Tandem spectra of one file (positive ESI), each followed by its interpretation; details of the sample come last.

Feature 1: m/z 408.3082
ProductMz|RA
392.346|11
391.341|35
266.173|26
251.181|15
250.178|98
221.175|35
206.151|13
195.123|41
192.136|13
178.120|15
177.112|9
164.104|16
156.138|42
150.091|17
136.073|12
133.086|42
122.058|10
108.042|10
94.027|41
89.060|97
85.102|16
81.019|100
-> Ion formula probably C22H43NNaO4+. Estimated probability 0.67. Elutes at 5.8 min.
Fragment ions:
266.173: C13H25NNaO3+
250.178: C13H25NNaO2+
221.175: C11H25O4+
206.151: C11H21NNaO+
192.136: C10H19NNaO+
178.120: C9H17NNaO+
164.104: C8H15NNaO+
156.138: C9H18NO+
136.073: C6H11NNaO+
122.058: C5H9NNaO+
108.042: C4H7NNaO+
94.027: C3H5NNaO+
85.102: C6H13+
81.019: CH5O4+

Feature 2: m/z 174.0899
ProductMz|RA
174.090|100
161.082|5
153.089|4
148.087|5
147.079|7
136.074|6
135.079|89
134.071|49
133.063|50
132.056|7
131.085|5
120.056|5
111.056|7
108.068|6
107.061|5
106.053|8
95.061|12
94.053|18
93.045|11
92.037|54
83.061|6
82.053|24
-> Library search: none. Formula: undetermined. Small ions: 134.071 C7H8N3+, 132.056 C7H6N3+, 131.085 C10H11+, 120.056 C6H6N3+, 107.061 C6H7N2+, 95.061 C5H7N2+. Elutes at 5.8 min.

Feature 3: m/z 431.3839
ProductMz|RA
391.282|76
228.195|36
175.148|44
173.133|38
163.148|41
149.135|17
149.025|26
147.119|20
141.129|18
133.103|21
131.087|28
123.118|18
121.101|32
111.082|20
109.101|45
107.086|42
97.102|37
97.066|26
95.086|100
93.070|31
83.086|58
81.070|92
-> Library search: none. Formula: undetermined. Small ions: 173.133 C13H17+, 163.148 C12H19+, 133.103 C10H13+, 131.087 C10H11+, 121.101 C9H13+, 111.082 C7H11O+, 109.101 C8H13+, 107.086 C8H11+, 97.102 C7H13+, 97.066 C6H9O+, 95.086 C7H11+, 93.070 C7H9+, 83.086 C6H11+, 81.070 C6H9+. Elutes at 5.8 min.

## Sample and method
Source given for the study: environmental samples
Instrument: Q Exactive
This injection: extract: 50% ethanol swab; material: surface swab; setting: roommates apartment
Project: MS Human Habitat Group 4
Repository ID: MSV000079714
